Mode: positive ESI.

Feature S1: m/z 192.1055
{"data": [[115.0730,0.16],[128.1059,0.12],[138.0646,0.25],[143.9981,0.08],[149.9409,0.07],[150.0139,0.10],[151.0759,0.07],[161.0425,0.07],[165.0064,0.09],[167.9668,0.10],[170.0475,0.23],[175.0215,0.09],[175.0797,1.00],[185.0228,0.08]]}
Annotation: Ion formula C8H18NO2S+; adduct and structure open. This scan alone may not settle the call. Retention time: 1.8 min.

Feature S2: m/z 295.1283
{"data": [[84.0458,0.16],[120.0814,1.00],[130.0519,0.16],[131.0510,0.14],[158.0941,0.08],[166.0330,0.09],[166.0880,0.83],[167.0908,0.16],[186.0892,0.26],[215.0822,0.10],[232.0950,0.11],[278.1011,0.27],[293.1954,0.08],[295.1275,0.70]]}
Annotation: [M+H]+ of C14H18N2O5; best candidate, uncertain: Glutamylphenylalanine, NC(CCC(=O)NC(Cc1ccccc1)C(=O)O)C(=O)O. Class: Carboxylic acids and derivatives. (p = 0.58). Retention time: 1.7 min.
Peak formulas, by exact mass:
  295.1275 = precursor
  278.1011 = C14H16NO5+ (NH3 lost)
  130.0519 = C8H6N2+•
  120.0814 = C8H10N+
Chance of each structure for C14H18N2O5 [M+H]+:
  Glutamylphenylalanine, NC(CCC(=O)NC(Cc1ccccc1)C(=O)O)C(=O)O, p=58%
  not listed, p=42%

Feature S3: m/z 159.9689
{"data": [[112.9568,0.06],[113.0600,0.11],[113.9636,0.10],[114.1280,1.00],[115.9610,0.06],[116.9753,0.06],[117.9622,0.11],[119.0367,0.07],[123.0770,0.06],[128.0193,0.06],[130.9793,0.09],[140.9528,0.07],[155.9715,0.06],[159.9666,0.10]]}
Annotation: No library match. No formula scored well. Precursor loses CH2O2 to 113.9636. Retention time: 1.9 min.

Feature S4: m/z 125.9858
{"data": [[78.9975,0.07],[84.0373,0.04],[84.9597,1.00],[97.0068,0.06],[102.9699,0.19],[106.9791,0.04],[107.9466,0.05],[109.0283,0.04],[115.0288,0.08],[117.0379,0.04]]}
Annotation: Reads as inorganic or metal-containing ion. (p = 0.80). Retention time: 1.3 min.

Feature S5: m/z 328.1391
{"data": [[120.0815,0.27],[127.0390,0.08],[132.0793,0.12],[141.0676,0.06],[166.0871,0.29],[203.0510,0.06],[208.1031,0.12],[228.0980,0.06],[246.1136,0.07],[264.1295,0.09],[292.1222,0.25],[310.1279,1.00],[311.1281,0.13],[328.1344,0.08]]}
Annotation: C15H22NO7+; most likely C15H21NO7 as [M+H]+. No structure assigned. Retention time: 1.1 min.

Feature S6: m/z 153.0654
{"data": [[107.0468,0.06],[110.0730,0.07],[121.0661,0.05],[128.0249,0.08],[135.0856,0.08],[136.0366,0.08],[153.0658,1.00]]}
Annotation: Ion formula C7H9N2O2+; adduct and structure open. This scan alone may not settle the call. Retention time: 0.8 min.

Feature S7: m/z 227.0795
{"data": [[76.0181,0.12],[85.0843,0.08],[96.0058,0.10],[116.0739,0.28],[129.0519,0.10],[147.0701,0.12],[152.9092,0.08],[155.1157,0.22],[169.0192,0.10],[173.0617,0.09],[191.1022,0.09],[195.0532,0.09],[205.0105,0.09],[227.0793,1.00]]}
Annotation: Ion formula C11H12N2NaO2+; adduct and structure open. This ion alone may not settle the call. Retention time: 1.6 min.

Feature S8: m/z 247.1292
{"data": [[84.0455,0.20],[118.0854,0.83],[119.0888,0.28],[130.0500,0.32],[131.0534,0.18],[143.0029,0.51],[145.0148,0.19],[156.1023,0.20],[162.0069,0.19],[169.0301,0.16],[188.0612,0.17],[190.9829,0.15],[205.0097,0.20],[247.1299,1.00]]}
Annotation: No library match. No formula scored well. Precursor loses C5H7NO3 to 118.0854. Fragments with one fitting formula: 130.0500 C5H8NO3+. Retention time: 1.0 min.

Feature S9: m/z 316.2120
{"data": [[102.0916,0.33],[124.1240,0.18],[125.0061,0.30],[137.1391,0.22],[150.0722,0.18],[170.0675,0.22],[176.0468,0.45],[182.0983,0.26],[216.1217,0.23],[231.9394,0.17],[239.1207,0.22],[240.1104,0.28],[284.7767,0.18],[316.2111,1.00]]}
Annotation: Best ion formula, uncertain: C16H30NO5+. This scan alone may not settle the call. Much of the strong signal is not assigned to this ion. Retention time: 1.8 min.

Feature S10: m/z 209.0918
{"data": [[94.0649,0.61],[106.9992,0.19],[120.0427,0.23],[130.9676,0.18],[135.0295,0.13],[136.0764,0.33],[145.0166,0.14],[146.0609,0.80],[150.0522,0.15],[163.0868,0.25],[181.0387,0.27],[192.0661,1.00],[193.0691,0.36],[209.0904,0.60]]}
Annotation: C10H13N2O3+; most likely C10H12N2O3 as [M+H]+. No structure assigned. Retention time: 0.9 min.

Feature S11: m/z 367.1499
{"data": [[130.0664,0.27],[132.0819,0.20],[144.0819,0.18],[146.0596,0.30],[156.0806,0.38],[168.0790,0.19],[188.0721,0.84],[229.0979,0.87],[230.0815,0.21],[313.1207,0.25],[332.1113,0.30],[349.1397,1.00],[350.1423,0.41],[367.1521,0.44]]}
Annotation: Ion formula C17H23N2O7+; adduct and structure open. This scan alone may not settle the call. Retention time: 1.5 min.

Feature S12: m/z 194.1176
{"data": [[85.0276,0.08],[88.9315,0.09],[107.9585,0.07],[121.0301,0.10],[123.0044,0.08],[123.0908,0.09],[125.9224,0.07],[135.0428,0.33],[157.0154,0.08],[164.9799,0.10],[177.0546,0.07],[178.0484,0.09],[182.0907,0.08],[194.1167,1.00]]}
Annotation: C11H16NO2+; most likely C11H15NO2 as [M+H]+. No structure assigned. Retention time: 1.4 min.

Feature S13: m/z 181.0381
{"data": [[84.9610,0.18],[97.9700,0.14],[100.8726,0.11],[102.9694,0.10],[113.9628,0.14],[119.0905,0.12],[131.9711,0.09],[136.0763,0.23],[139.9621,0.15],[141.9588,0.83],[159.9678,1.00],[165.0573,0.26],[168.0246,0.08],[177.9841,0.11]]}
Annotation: Reads as inorganic or metal-containing ion. (p = 0.80). Retention time: 0.9 min.

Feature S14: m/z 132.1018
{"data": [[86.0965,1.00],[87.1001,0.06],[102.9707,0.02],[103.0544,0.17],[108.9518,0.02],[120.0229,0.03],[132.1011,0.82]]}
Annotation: [M+H]+ of C6H13NO2; a weak lead is Leucine, CC(C)CC(N)C(=O)O or something close to it. Class: Carboxylic acids and derivatives. This scan alone may not settle the call. (p = 0.54). Retention time: 0.8 min.
Peak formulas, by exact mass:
  132.1011 = precursor
  86.0965 = C5H12N+ (CH2O2 lost)
Chance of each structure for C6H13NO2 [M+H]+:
  Leucine, CC(C)CC(N)C(=O)O, p=54%
  not listed, p=46%

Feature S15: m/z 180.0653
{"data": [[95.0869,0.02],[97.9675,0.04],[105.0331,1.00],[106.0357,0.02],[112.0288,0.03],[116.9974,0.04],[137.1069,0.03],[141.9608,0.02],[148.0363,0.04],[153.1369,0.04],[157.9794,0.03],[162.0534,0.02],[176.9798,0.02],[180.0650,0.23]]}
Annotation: Ion formula C9H10NO3+; adduct and structure open. Class: Benzene and substituted derivatives. This scan alone may not settle the call. (p = 0.98). Retention time: 1.8 min.
Peak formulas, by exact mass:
  180.0650 = precursor
  105.0331 = C7H5O+ (C2H5NO2 lost)

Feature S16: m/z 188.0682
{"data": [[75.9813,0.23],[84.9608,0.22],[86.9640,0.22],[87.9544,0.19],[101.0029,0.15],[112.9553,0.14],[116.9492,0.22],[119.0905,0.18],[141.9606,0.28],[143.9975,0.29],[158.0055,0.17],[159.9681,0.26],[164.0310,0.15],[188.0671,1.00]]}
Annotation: Ion formula C9H11NNaO2+; adduct and structure open. This ion alone may not settle the call. Much of the strong signal is not assigned to this ion. Retention time: 1.1 min.

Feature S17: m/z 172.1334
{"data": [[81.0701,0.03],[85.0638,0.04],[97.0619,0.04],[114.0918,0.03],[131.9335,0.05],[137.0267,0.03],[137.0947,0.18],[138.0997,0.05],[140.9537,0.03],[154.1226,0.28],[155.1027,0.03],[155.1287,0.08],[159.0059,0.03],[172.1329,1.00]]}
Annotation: C9H18NO2+; most likely C9H17NO2 as [M+H]+. No structure assigned. Retention time: 1.7 min.

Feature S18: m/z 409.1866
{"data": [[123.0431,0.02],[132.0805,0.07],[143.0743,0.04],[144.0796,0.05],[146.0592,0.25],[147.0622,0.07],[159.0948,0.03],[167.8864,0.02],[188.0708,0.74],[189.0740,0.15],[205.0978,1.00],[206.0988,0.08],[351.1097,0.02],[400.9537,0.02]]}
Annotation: Ion formula C22H25N4O4+; adduct and structure open. This scan alone may not settle the call. Retention time: 1.6 min.

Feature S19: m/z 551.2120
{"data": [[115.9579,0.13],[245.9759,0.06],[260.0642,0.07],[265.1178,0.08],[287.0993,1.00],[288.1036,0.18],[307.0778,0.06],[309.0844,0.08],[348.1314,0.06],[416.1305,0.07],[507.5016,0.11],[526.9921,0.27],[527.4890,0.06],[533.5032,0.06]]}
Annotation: Best ion formula, uncertain: C26H32N4NaO8+. This scan alone may not settle the call. (p = 0.86). Retention time: 1.9 min.
Peak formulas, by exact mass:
  416.1305 = C19H23NNaO8+
  348.1314 = C18H19N3NaO3+
  309.0844 = C15H14N2NaO4+
  307.0778 = C13H16NaO7+
  287.0993 = C13H16N2NaO4+
  265.1178 = C13H17N2O4+
  260.0642 = C10H11N3NaO4+

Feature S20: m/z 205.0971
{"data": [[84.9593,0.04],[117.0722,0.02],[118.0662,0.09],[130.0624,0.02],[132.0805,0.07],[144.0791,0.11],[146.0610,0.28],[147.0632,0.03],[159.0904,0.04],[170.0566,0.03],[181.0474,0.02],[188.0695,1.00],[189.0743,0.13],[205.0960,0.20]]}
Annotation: C11H13N2O2+; most likely C11H12N2O2 as [M+H]+. No structure assigned. This scan alone may not settle the call. (p = 0.84). Retention time: 1.5 min.
Peak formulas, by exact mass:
  205.0960 = precursor
  188.0695 = C11H10NO2+ (NH3 lost)
  132.0805 = C9H10N+ (C2H3NO2 lost)
Chance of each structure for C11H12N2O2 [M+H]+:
  Tryptophan, NC(Cc1c[nH]c2ccccc12)C(=O)O, p=21%
  2-(1H-indol-3-ylmethylamino)acetic acid, O=C(O)CNCc1c[nH]c2ccccc12, p=3%
  not listed, p=76%

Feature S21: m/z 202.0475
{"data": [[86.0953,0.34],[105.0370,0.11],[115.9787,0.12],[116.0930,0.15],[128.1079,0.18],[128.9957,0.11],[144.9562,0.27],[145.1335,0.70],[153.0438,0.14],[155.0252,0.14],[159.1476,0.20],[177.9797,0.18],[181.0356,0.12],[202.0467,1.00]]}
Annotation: Ion formula C9H9NNaO3+; adduct and structure open. This ion alone may not settle the call. Much of the strong signal is not assigned to this ion. Retention time: 1.8 min.

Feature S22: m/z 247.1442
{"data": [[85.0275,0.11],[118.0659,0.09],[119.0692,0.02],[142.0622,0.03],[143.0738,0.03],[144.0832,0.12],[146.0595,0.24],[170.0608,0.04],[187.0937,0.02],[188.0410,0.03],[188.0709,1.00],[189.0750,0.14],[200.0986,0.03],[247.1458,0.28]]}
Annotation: Ion formula C14H19N2O2+; adduct and structure open. This scan alone may not settle the call. (p = 0.98). Retention time: 1.7 min.
Peak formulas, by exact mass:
  247.1458 = precursor
  188.0709 = C11H10NO2+ (C3H9N lost)
  146.0595 = C9H8NO+
  85.0275 = C4H5O2+

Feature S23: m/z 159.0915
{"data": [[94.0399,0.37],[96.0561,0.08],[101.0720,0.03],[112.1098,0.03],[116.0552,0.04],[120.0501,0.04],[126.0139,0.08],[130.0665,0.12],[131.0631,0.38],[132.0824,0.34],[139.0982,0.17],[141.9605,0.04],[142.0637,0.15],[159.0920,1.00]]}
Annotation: Best ion formula, uncertain: C10H11N2+. Retention time: 1.6 min.

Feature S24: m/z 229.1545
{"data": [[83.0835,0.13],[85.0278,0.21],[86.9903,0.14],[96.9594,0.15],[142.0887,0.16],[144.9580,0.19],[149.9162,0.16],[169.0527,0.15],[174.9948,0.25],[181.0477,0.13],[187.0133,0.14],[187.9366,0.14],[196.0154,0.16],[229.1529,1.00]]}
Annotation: Ion formula C11H21N2O3+; adduct and structure open. This scan alone may not settle the call. Much of the strong signal is not assigned to this ion. Retention time: 0.8 min.

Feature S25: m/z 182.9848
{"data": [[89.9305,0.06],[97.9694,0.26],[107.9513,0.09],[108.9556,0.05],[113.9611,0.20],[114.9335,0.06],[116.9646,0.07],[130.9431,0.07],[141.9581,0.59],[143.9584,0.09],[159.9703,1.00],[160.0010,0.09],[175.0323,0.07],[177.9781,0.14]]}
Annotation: Reads as inorganic or metal-containing ion. (p = 0.80). Retention time: 1.3 min.

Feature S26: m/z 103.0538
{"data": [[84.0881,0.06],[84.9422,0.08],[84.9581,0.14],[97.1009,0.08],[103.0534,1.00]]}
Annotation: Best ion formula, uncertain: C8H7+. This scan alone may not settle the call. Retention time: 0.7 min.

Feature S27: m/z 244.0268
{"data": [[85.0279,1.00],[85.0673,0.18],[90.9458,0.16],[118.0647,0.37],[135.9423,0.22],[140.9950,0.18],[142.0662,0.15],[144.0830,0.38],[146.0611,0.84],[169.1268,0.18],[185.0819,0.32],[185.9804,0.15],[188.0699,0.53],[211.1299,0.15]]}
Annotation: Best ion formula, uncertain: C9H10NO5S+. This scan alone may not settle the call. Retention time: 1.7 min.

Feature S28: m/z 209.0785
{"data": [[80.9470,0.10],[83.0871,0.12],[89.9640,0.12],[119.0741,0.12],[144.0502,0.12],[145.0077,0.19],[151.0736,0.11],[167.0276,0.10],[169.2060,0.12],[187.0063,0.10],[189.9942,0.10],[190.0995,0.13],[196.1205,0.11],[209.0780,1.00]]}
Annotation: Best ion formula, uncertain: C9H14NaO4+. This ion alone may not settle the call. Much of the strong signal is not assigned to this ion. Retention time: 1.9 min.

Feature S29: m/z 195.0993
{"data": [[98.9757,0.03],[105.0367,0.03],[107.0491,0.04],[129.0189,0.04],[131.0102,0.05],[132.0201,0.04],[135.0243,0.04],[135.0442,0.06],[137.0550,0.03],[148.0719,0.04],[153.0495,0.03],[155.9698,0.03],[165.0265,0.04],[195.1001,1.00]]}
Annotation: Best ion formula, uncertain: C9H16NaO3+. This scan alone may not settle the call. Retention time: 1.7 min.

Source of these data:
Species: Homo sapiens
MS platform: maXis 4G
Preparation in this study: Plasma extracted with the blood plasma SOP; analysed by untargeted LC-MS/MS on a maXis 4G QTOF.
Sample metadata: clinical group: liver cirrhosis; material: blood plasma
Data set: Nobel twin study blood plasma
Accession: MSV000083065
